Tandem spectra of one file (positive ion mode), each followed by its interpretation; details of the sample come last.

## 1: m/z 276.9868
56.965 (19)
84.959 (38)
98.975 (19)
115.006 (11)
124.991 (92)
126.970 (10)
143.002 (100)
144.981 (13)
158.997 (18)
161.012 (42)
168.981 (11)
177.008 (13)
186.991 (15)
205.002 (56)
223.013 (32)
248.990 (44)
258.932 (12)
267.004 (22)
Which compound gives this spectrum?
Probably not a sample metabolite as such: calcium adduct ion, CaC7H9O9+. This scan alone may not settle the call. Observed at 1.2 min. CE 32.

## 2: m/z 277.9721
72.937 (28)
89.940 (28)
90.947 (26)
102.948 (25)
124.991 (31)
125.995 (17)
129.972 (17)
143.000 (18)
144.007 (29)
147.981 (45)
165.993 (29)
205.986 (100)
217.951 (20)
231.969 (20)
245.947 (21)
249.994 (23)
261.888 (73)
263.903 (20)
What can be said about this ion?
Likely inorganic or metal-containing ion. Observed at 1.2 min. CE 32.

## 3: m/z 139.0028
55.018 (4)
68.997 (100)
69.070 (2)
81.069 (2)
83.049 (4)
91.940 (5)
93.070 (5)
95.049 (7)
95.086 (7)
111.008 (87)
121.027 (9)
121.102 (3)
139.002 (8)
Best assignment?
Composition C6H3O4+; not identified further. This scan alone may not settle the call. The spectrum may be mixed. Observed at 1.2 min. CE 32.
Peak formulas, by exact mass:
  68.997 = C3HO2+ (loss of C3H2O2)
  111.008 = C5H3O3+ (loss of CO)
  139.002 = precursor
Ranked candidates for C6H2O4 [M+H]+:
  hexa-1,5-diene-1,3,4,6-tetrone, O=C=CC(=O)C(=O)C=C=O 11%
  something else 89%

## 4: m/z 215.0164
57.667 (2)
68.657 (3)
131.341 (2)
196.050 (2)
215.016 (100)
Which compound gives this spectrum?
Composition C6H8NaO7+; not identified further. This scan alone may not settle the call. Observed at 1.2 min. CE 32.

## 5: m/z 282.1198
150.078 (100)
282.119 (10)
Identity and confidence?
Composition C11H16N5O4+; not identified further. Class: Purine nucleosides. This scan alone may not settle the call. Observed at 1.2 min. CE 32.
Peak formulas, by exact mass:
  150.078 = C6H8N5+
  282.119 = precursor

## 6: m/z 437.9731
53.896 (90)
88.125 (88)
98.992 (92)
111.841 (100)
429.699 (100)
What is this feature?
Likely inorganic or metal-containing ion. Observed at 1.3 min. CE 32.

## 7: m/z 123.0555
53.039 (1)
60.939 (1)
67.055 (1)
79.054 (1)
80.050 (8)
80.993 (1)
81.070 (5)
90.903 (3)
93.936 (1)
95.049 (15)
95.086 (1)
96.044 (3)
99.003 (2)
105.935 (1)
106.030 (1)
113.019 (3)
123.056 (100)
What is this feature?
Composition C6H7N2O+; not identified further. The spectrum may be mixed. Observed at 1.3 min. CE 32.

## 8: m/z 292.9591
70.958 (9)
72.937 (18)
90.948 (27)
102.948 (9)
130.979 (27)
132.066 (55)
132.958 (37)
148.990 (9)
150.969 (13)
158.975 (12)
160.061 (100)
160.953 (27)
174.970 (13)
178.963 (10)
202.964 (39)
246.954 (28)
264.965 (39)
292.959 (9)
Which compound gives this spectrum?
Likely inorganic or metal-containing ion. Observed at 1.3 min. CE 32.

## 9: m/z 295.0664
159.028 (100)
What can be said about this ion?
Best ion formula, uncertain: C10H8N8NaO2+. This scan alone may not settle the call. Observed at 1.3 min. CE 32.
Peak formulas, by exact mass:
  159.028 = C5H4N4NaO+

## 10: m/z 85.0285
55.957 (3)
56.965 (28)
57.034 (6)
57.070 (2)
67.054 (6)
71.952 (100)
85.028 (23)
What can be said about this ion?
Best ion formula, uncertain: C4H5O2+. This scan alone may not settle the call. The spectrum may be mixed. Observed at 1.3 min. CE 32.

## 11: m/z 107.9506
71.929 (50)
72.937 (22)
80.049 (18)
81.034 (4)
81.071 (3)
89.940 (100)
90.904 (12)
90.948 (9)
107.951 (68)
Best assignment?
Likely inorganic or metal-containing ion. Observed at 1.3 min. CE 32.

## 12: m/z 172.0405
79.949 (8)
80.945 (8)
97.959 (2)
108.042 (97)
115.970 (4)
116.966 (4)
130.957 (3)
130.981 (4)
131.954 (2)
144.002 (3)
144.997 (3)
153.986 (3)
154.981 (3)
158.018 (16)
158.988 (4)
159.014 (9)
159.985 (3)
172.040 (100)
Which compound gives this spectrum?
Tentatively Methionine, CSCCC(N)C(=O)O (C5H11NO2S, [M+Na]+). Another ion of the same compound would help confirm this. Observed at 1.3 min. CE 32.
Peak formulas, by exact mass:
  108.042 = C4H7NNaO+ (loss of CH4OS)
  172.040 = precursor

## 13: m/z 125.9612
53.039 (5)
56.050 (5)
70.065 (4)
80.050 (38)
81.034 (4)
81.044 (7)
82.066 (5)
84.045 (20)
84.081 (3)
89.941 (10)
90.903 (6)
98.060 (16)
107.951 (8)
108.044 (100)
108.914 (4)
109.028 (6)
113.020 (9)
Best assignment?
Losses from the precursor: 2 H2O to 89.941. Observed at 1.4 min. CE 32.

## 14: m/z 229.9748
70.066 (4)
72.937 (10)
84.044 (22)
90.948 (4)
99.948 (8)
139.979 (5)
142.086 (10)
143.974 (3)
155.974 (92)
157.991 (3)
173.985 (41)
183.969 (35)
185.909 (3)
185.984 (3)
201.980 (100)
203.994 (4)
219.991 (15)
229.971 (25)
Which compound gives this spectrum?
Likely inorganic or metal-containing ion. Observed at 1.4 min. CE 32.

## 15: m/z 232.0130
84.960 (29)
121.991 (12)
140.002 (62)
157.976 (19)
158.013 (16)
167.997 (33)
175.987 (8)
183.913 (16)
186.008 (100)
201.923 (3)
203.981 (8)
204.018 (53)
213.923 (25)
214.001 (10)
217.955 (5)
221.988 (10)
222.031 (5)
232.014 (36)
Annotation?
Probably not a sample metabolite as such: calcium adduct ion, CaC6H10NO6+. This scan alone may not settle the call. Observed at 1.4 min. CE 32.

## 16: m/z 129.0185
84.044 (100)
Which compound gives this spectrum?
Best ion formula, uncertain: C5H5O4+. Another ion of the same compound would help confirm this. Some main peaks are unassigned, so the spectrum may be mixed. The spectrum may be mixed. Observed at 1.4 min. CE 32.

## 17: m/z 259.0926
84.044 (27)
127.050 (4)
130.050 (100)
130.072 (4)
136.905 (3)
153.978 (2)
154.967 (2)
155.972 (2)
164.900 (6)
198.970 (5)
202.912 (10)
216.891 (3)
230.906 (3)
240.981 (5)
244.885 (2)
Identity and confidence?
Composition C10H15N2O6+; not identified further. This scan alone may not settle the call. Observed at 1.4 min. CE 32.
Peak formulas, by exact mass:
  84.044 = C4H6NO+
  130.050 = C5H8NO3+

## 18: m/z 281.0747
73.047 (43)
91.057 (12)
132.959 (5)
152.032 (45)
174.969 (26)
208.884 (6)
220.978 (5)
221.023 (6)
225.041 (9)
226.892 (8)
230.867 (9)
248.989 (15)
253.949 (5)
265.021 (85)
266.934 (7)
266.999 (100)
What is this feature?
Likely siloxane background ion. The spectrum may be mixed. Observed at 1.4 min. CE 32.

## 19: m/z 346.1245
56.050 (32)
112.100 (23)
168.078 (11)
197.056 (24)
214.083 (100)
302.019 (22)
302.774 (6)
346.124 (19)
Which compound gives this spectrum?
Tentatively 3-(3-amino-3-carboxypropyl)uridine, NC(CCn1c(=O)ccn(C2OC(CO)C(O)C2O)c1=O)C(=O)O (C13H19N3O8, [M+H]+). Observed at 1.4 min. CE 32.
Peak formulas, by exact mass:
  56.050 = C3H6N+
  168.078 = C9H12O3+•
  197.056 = C8H9N2O4+
  214.083 = C8H12N3O4+
  346.124 = precursor
Ranked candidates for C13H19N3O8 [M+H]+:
  3-(3-amino-3-carboxypropyl)uridine, NC(CCn1c(=O)ccn(C2OC(CO)C(O)C2O)c1=O)C(=O)O 64%
  something else 36%

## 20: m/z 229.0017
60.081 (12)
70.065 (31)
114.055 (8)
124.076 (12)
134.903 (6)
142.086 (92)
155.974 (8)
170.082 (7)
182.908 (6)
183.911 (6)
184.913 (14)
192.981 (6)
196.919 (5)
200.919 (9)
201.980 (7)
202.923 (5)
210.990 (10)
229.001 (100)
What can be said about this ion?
No confident match or formula. The spectrum may be mixed. Observed at 1.4 min. CE 32.

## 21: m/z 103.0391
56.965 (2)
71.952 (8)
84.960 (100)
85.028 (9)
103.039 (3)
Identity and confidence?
Likely formula C4H6O3 ([M+H]+, ion C4H7O3+). Some main peaks are unassigned, so the spectrum may be mixed. The spectrum may be mixed. Observed at 1.5 min. CE 32.

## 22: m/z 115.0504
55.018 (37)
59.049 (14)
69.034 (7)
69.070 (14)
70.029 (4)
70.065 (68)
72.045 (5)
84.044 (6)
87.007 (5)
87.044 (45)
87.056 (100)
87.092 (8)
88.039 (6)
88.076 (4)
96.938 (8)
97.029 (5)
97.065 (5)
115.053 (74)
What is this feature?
Losses from the precursor: CO to 87.056. Low-mass fragments fit 88.039 C3H6NO2+, 87.056 C3H7N2O+, 87.044 C4H7O2+, 84.044 C4H6NO+, 69.034 C4H5O+, 59.049 C3H7O+, 55.018 C3H3O+. The spectrum may be mixed. Observed at 1.6 min. CE 32.

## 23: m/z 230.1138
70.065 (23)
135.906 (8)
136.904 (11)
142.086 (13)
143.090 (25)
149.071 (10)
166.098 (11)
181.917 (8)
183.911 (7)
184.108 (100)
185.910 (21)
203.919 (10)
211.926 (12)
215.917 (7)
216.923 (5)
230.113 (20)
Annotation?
Best ion formula, uncertain: C9H16N3O4+. The spectrum may be mixed. Observed at 1.6 min. CE 32.
Peak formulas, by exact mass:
  70.065 = C4H8N+
  142.086 = C7H12NO2+ (loss of C2H4N2O2)
  149.071 = C8H9N2O+ (loss of CH7NO3)
  166.098 = C8H12N3O+ (loss of CH2O2 + H2O)
  184.108 = C8H14N3O2+ (loss of CH2O2)
  230.113 = precursor
Ranked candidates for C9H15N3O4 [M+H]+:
  O=C(O)C(Cc1cnc[nH]1)NCC(O)CO 31%
  something else 69%

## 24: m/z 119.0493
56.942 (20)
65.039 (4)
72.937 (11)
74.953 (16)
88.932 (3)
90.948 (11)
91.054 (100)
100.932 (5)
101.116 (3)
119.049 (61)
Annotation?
Best ion formula, uncertain: C8H7O+. The spectrum may be mixed. Observed at 1.6 min. CE 32.
Peak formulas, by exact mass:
  91.054 = C7H7+ (loss of CO)
  119.049 = precursor
Ranked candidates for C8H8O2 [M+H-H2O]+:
  Phenylacetic acid, O=C(O)Cc1ccccc1 30%
  something else 70%

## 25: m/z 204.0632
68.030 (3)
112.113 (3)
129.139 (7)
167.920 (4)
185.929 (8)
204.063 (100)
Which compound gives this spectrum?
Composition C9H11NNaO3+; not identified further. Another ion of the same compound would help confirm this. Observed at 1.6 min. CE 32.

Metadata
Organism: Homo sapiens
Mass spectrometer: Thermo Q Exactive HF-X Orbitrap
Run type: standard
Material: NIST SRM 1950 blood plasma
Sample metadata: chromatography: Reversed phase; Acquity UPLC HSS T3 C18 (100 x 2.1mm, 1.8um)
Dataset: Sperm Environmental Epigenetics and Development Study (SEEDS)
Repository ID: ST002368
